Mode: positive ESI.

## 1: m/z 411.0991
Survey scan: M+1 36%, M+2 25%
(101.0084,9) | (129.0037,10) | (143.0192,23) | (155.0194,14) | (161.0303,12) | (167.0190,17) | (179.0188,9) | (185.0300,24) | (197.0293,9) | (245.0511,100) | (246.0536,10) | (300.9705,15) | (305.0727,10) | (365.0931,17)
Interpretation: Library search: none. Ranked ion formulas (unconfirmed): C19H18F3N2O3S+ 0.21. RT = 2.0 min CE 40.

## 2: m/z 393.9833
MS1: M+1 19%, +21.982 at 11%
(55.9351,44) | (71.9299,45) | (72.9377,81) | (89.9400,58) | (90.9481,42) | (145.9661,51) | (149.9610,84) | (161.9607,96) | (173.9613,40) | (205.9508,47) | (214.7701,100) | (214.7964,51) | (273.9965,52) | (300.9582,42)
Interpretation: Likely inorganic or metal-containing ion. RT = 2.1 min CE 40.

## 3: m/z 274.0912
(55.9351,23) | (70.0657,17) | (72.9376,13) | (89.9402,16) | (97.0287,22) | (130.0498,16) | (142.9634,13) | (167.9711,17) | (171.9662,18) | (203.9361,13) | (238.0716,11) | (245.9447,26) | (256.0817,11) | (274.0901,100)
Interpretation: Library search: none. No formula scored well. Mass differences fit H2O to 256.0817, 2 H2O to 238.0716. Fragments with one fitting formula: 130.0498 C5H8NO3+, 97.0287 C5H5O2+, 70.0657 C4H8N+. Possible markers: 70.0657 (proline immonium). The spectrum may be mixed. RT = 2.1 min CE 40.

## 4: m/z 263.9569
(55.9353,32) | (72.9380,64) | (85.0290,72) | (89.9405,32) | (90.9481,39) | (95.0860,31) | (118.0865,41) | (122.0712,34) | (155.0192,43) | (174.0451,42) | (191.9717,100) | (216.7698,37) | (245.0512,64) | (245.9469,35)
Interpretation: Likely inorganic or metal-containing ion. This scan alone may not settle the call. The spectrum may be mixed. RT = 2.1 min CE 40.

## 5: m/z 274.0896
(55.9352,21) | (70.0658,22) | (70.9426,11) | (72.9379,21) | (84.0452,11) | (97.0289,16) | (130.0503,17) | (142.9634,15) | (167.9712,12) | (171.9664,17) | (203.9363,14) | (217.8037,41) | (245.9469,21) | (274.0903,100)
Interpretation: Ion formula probably C9H17NNaO7+. This ion alone may not settle the call. The spectrum may be mixed. RT = 2.0 min CE 40.

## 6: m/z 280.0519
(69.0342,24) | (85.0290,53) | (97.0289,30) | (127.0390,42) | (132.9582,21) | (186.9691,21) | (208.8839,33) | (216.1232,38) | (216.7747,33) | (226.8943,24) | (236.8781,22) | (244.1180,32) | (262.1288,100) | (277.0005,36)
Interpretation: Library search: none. No formula scored well. Fragments with one fitting formula: 69.0342 C4H5O+. The spectrum may be mixed. RT = 2.1 min CE 40.

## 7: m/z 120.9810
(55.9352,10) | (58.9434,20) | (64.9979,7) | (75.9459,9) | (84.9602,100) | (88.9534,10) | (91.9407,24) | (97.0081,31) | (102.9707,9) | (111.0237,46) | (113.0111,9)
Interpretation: Likely inorganic or metal-containing ion. The spectrum may be mixed. RT = 2.1 min CE 40.

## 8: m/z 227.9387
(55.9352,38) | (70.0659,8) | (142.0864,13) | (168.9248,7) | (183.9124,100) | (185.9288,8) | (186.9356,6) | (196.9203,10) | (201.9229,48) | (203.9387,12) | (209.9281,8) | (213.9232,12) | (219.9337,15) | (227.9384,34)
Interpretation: Likely inorganic or metal-containing ion. RT = 2.1 min CE 40.

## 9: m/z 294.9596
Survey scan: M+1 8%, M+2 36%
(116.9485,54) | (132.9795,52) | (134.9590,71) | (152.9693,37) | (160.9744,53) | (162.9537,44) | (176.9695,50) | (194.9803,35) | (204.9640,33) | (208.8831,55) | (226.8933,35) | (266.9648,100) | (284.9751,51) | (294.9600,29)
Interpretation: Likely inorganic or metal-containing ion. RT = 2.0 min CE 40.

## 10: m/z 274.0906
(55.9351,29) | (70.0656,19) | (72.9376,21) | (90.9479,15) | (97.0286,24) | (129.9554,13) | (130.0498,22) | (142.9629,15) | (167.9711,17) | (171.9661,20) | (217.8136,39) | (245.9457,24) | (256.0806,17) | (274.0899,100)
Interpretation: Ion formula probably C9H17NNaO7+. This ion alone may not settle the call. The spectrum may be mixed. RT = 2.1 min CE 40.

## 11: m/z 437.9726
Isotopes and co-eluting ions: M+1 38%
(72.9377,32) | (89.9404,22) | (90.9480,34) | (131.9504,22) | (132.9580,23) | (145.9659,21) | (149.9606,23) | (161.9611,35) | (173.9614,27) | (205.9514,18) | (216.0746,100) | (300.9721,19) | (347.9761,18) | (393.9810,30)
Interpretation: Likely inorganic or metal-containing ion. RT = 2.0 min CE 40.

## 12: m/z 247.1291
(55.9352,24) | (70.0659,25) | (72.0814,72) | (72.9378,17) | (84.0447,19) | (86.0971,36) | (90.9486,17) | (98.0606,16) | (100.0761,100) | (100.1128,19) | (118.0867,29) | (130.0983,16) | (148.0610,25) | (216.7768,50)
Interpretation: Ion formula probably C10H19N2O5+. Class: Carboxylic acids and derivatives. This scan alone may not settle the call. The spectrum may be mixed. RT = 2.1 min CE 40.
Structure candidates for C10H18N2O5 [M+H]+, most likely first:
  15% gamma-glutamylvaline, CC(C)C(NC(=O)CCC(N)C(=O)O)C(=O)O
  6% 2-amino-5-[[(1S)-1-carboxybutyl]amino]-5-oxopentanoic acid, CCCC(NC(=O)CCC(N)C(=O)O)C(=O)O
  3% Val-Glu, CC(C)C(N)C(=O)NC(CCC(=O)O)C(=O)O
  76% not listed
Fragment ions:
  148.0610 C5H10NO4+ (loss of C5H9NO)
  118.0867 C5H12NO2+ (loss of C5H7NO3)
  100.1128 C6H14N+ (loss of C4H5NO5)
  100.0761 C5H10NO+ (loss of C5H9NO4)
  98.0606 C5H8NO+ (loss of C5H11NO4)
  86.0971 C5H12N+ (loss of C5H7NO5)
  84.0447 C4H6NO+ (loss of C6H13NO4)
  72.0814 C4H10N+ (loss of C6H9NO5)
  70.0659 C4H8N+ (loss of C6H11NO5)

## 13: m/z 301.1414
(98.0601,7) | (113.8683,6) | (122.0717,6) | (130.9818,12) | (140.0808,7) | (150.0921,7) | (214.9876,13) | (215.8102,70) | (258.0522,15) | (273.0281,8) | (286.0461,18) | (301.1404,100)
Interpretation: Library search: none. No formula scored well. Fragments with one fitting formula: 150.0921 C9H12NO+, 122.0717 C6H8N3+. The spectrum may be mixed. RT = 2.0 min CE 40.

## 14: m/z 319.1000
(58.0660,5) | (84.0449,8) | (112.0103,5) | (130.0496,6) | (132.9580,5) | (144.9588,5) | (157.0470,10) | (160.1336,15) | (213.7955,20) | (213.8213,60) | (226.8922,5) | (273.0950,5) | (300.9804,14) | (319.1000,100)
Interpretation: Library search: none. No formula scored well. Mass differences fit C6H10O5 to 157.0470. Fragments with one fitting formula: 130.0496 C5H8NO3+, 84.0449 C4H6NO+, 58.0660 C3H8N+. RT = 2.0 min CE 40.

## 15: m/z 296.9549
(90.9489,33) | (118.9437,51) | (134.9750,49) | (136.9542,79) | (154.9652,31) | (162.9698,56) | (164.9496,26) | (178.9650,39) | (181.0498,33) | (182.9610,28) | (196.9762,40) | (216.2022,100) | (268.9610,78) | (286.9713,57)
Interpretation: Likely inorganic or metal-containing ion. RT = 2.0 min CE 40.

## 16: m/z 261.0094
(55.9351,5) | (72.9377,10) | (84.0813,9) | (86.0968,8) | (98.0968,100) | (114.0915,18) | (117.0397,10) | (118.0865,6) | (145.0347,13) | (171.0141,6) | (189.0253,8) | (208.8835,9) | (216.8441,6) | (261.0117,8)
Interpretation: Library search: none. No formula scored well. The spectrum may be mixed. RT = 2.0 min CE 40.

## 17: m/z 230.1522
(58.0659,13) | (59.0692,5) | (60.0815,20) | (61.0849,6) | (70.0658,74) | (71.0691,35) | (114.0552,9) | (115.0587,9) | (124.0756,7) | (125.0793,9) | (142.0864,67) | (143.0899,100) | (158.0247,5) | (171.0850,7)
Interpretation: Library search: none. No formula scored well. Fragments with one fitting formula: 70.0658 C4H8N+, 60.0815 C3H10N+, 58.0659 C3H8N+. Possible markers: 70.0658 (proline immonium). The spectrum may be mixed. RT = 2.0 min CE 40.

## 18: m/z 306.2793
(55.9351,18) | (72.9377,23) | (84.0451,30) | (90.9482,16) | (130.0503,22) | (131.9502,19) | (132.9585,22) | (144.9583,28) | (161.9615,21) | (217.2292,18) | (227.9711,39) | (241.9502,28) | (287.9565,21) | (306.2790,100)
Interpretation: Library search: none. No formula scored well. Fragments with one fitting formula: 84.0451 C4H6NO+. Possible markers: 84.0451 (glutamate or glutamine fragment). The spectrum may be mixed. RT = 2.1 min CE 40.

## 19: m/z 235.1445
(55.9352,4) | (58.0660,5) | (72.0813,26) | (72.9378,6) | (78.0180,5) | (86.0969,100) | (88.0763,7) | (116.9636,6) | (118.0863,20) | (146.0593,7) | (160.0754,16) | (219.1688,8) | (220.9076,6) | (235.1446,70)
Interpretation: [M+H]+ of C13H18N2O2; a weak lead is CC(O)CNCCc1c[nH]c2ccc(O)cc12 or something close to it. This spectrum alone may not be enough to confirm it. The spectrum may be mixed. RT = 2.1 min CE 40.
Structure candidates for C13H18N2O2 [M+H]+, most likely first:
  38% CC(O)CNCCc1c[nH]c2ccc(O)cc12
  3% CC(CO)NCCc1c[nH]c2ccc(O)cc12
  59% not listed
Fragment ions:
  235.1446 C13H19N2O2+ precursor
  160.0754 C10H10NO+ (loss of C3H9NO)
  118.0863 C5H12NO2+ (loss of C8H7N)
  88.0763 C4H10NO+ (loss of C9H9NO)
  86.0969 C5H12N+ (loss of C8H7NO2)
  72.0813 C4H10N+ (loss of C9H9NO2)
  58.0660 C3H8N+ (loss of C10H11NO2)

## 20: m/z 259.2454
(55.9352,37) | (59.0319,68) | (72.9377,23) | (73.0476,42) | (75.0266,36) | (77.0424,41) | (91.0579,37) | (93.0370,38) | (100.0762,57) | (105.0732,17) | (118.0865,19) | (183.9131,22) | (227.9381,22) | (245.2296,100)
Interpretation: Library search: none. No formula scored well. The spectrum may be mixed. RT = 2.0 min CE 40.

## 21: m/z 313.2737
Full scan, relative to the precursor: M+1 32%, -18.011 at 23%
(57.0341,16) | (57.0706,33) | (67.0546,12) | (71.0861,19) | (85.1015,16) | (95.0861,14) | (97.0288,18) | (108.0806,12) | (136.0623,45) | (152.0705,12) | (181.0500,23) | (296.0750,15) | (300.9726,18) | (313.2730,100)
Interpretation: Ion formula probably C19H37O3+. RT = 2.1 min CE 40.
Fragment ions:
  313.2730 C19H37O3+ precursor
  97.0288 C5H5O2+
  95.0861 C7H11+
  85.1015 C6H13+
  71.0861 C5H11+
  67.0546 C5H7+
  57.0706 C4H9+
  57.0341 C3H5O+

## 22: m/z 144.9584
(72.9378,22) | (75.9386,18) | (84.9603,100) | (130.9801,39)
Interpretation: Likely inorganic or metal-containing ion. The spectrum may be mixed. RT = 2.1 min CE 40.

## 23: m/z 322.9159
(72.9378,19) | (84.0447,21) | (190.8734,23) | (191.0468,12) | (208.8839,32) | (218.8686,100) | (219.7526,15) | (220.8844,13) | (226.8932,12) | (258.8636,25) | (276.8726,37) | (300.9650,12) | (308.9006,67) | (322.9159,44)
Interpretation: Likely inorganic or metal-containing ion. RT = 2.0 min CE 40.

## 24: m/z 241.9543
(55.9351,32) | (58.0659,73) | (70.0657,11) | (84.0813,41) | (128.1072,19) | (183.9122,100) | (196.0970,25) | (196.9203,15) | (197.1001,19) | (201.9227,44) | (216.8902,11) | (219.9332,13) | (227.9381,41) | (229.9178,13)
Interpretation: Likely iron adduct ion: FeC4H10O6S+. The spectrum may be mixed. RT = 2.0 min CE 40.

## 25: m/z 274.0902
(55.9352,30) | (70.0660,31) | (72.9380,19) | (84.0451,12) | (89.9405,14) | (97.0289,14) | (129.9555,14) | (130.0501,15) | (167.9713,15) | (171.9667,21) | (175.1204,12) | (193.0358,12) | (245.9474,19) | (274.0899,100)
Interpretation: Ion formula probably C9H17NNaO7+. This ion alone may not settle the call. The spectrum may be mixed. RT = 2.0 min CE 40.

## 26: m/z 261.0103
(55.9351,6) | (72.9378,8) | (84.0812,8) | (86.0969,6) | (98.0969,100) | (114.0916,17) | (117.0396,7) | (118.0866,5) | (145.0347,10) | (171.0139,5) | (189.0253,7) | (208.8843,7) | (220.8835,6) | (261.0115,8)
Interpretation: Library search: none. No formula scored well. The spectrum may be mixed. RT = 2.0 min CE 40.

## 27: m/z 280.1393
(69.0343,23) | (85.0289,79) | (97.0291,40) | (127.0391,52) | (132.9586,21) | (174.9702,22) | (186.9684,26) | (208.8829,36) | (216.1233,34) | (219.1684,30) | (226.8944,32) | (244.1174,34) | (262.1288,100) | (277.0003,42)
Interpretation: Ion C11H22NO7+, likely [M+H]+ of C11H21NO7; structure open. The spectrum may be mixed. RT = 2.1 min CE 40.
Fragment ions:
  262.1288 C11H20NO6+ (loss of H2O)
  216.1233 C10H18NO4+ (loss of CH2O2 + H2O)
  127.0391 C6H7O3+ (loss of C5H15NO4)
  97.0291 C5H5O2+ (loss of C6H17NO5)
  85.0289 C4H5O2+ (loss of C7H17NO5)
  69.0343 C4H5O+

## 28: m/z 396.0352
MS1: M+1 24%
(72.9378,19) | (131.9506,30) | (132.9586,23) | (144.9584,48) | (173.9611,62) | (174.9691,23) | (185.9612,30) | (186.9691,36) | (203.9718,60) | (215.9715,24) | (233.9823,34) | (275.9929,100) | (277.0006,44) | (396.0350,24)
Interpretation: Likely inorganic or metal-containing ion. RT = 2.1 min CE 40.

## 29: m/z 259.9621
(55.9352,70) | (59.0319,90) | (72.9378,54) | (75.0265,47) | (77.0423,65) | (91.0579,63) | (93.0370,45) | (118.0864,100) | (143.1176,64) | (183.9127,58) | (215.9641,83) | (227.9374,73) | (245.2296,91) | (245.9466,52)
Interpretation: Likely iron adduct ion: FeC4H11NO6Cl+. The spectrum may be mixed. RT = 2.1 min CE 40.

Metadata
Organism or sample type: Triticum aestivum
Acquired on: Thermo Q Exactive HF-X Orbitrap
Strain: Zhengmai 7698
Extract: 80% methanol
Material: grain
Method: positive polarity, C18
Sample metadata: cultivar: ZM7698; chromatography: Reversed phase; Thermo Hypersil GOLD C18 (100 x 2.1mm, 1.9um)
Dataset: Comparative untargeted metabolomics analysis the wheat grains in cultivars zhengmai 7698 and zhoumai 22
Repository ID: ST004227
